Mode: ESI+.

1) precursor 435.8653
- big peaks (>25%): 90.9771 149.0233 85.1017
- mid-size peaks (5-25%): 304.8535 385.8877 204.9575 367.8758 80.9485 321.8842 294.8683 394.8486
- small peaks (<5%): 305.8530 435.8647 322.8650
Likely inorganic or metal-containing ion. Retention 0.7 min.

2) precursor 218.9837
- big peaks (>25%): 218.9836 [C7H4N2NaO3S+ (precursor)]
- mid-size peaks (5-25%): 190.9887 [C6H4N2NaO2S+ (loss of CO)] 200.9729
- small peaks (<5%): 82.9456 134.9987 [C4H4N2NaS+ (loss of C3O3)] 174.9750 162.9934 [C5H4N2NaOS+ (loss of C2O2)] 172.9781 90.9773 182.9632 160.0757 128.9508 153.0094 128.0192 195.9832 175.9739
Best ion formula, uncertain: C7H4N2NaO3S+. This spectrum alone may not be enough to confirm it. Retention 0.7 min.

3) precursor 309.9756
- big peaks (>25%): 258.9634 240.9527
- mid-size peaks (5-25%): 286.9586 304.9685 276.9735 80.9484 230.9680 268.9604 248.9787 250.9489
Likely inorganic or metal-containing ion. Retention 0.7 min.

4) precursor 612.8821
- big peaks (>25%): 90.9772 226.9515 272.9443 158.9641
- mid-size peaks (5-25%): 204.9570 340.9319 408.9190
Likely inorganic or metal-containing ion. Retention 0.7 min.

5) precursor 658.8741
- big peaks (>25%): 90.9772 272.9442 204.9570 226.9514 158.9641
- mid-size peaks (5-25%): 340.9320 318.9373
Likely inorganic or metal-containing ion. Retention 0.8 min.

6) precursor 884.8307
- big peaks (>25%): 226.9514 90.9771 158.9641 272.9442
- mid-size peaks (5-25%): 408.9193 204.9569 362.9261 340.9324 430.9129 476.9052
Probably not a sample metabolite as such: salt cluster ion, C12H23O24S2PNa7K2+. Retention 0.8 min.

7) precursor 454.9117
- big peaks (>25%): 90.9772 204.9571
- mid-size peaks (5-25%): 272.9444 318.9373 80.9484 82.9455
Likely inorganic or metal-containing ion. Retention 0.8 min.

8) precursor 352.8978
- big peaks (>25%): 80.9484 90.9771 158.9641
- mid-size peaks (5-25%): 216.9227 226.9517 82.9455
Likely inorganic or metal-containing ion. Retention 0.8 min.

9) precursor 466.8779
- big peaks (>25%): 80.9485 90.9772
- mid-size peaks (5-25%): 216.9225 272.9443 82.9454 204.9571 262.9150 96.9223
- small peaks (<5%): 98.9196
Likely inorganic or metal-containing ion. Retention 0.8 min.

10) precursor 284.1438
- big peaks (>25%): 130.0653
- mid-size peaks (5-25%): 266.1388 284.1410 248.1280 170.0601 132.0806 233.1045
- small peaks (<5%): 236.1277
Ranked ion formulas (unconfirmed): C21H18N+ 0.56. Assuming C21H18N+: fragments: 132.0806 C9H10N+, 130.0653 C9H8N+. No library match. Retention 3.9 min.

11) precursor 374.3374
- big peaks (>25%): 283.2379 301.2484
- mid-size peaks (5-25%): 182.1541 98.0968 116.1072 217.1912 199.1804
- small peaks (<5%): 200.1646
Small ions: 116.1072 C6H14NO+, 98.0968 C6H12N+. Ranked ion formulas (unconfirmed): C20H44N3O3+ 0.17. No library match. Retention 4.2 min.

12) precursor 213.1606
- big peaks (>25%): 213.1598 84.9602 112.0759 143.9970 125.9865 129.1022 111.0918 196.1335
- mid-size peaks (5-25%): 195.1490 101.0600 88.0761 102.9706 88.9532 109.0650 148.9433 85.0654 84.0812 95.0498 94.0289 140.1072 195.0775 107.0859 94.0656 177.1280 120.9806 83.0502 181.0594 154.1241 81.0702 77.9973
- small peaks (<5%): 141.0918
Best ion formula, uncertain: C11H21N2O2+. A better scan would help confirm this. Retention 4.2 min.

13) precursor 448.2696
- big peaks (>25%): 448.2691 [C25H38NO6+ (precursor)] 182.0813 [C9H12NO3+]
- mid-size peaks (5-25%): 430.2583 [C25H36NO5+ (loss of H2O)] 306.1693 95.0496 [C6H7O+] 107.0859 [C8H11+] 346.2012 [C20H28NO4+ (loss of C5H10O2)] 334.1656 [C18H24NO5+ (loss of C7H14O)] 85.0654 [C5H9O+] 252.1226 [C13H18NO4+ (loss of C12H20O2)] 183.0889 412.2481 [C25H34NO4+ (loss of 2 H2O)] 210.0766 [C10H12NO4+] 328.1907 [C20H26NO3+ (loss of C5H12O3)] 168.0659 [C8H10NO3+] 212.0916 [C10H14NO4+]
- small peaks (<5%): 109.1015 [C8H13+] 316.1544 [C18H22NO4+ (loss of C7H16O2)]
Likely formula C25H37NO6 ([M+H]+, ion C25H38NO6+). Retention 4.5 min.

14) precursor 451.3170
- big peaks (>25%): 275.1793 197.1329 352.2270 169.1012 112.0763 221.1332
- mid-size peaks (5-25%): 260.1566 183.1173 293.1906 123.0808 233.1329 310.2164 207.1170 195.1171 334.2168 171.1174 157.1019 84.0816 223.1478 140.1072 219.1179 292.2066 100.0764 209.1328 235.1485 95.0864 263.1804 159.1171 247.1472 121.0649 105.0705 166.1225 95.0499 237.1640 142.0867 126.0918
Small ions: 171.1174 C13H15+, 169.1012 C13H13+, 166.1225 C10H16NO+, 159.1171 C12H15+, 142.0867 C7H12NO2+, 140.1072 C8H14NO+, 126.0918 C7H12NO+, 123.0808 C8H11O+, 121.0649 C8H9O+. Ranked ion formulas (unconfirmed): C25H43N2O5+ 0.37. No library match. Retention 4.7 min.

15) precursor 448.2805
- big peaks (>25%): 213.1597 [C11H21N2O2+] 297.2169 [C16H29N2O3+ (loss of C8H9NO2)] 112.0760 [C6H10NO+] 195.1492 [C11H19N2O+] 279.2066 [C16H27N2O2+ (loss of C8H11NO3)] 196.1331 [C11H18NO2+]
- mid-size peaks (5-25%): 178.1225 [C11H16NO+] 315.1703 [C18H23N2O3+ (loss of C6H15NO2)] 94.0653 [C6H8N+] 111.0918 [C6H11N2+] 85.0653 [C5H9O+] 333.1800 129.1025 [C6H13N2O+]
Best ion formula, uncertain: C24H38N3O5+. Retention 5.8 min.

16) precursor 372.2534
- big peaks (>25%): 277.1949 [C21H25+ (loss of C2H9NO3)] 107.0859 [C8H11+] 221.1322 209.1324 [C16H17+ (loss of C7H17NO3)] 197.1326 [C15H17+ (loss of C8H17NO3)] 235.1484 171.1168 [C13H15+] 183.1166 [C14H15+ (loss of C9H19NO3)] 157.1010 [C12H13+] 223.1481 [C17H19+ (loss of C6H15NO3)] 195.1169 [C15H15+ (loss of C8H19NO3)] 207.1169 119.0857 [C9H11+] 169.1010 [C13H13+]
- mid-size peaks (5-25%): 124.1126 [C8H14N+] 184.1337 [C10H18NO2+ (loss of C13H16O)] 142.1228 [C8H16NO+] 79.0548 [C6H7+] 143.0858 [C11H11+] 208.1247 [C16H16+•] 262.1713 [C20H22+•] 156.1030 [C8H14NO2+] 114.0916 [C6H12NO+] 193.1018 [C15H13+ (loss of C8H21NO3)] 133.1014 [C10H13+] 166.1227 [C10H16NO+] 105.0702 [C8H9+] 294.2224 [C21H28N+ (loss of C2H6O3)] 249.1640 185.1325 [C14H17+ (loss of C9H17NO3)] 181.1015 [C14H13+ (loss of C9H21NO3)] 145.1014 [C11H13+] 159.1165 [C12H15+] 81.0704 [C6H9+] 233.1328 194.1087
[M+H]+ of C23H33NO3; a weak lead is CC(=O)NCC(O)CCCC=C(C)C=C(C)c1ccc(C)cc1C=CCO or something close to it. Retention 6.0 min.
Structure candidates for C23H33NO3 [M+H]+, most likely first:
- CC(=O)NCC(O)CCCC=C(C)C=C(C)c1ccc(C)cc1C=CCO: 0.14
- none of these: 0.86

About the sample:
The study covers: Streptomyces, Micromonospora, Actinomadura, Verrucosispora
Instrument: Q Exactive
Run details: time: 7 days; material: bacterial culture crude extract; method: Q Exactive, C18, positive mode; strain: PTE-058; extract: ethyl acetate; medium: medium A1
Project: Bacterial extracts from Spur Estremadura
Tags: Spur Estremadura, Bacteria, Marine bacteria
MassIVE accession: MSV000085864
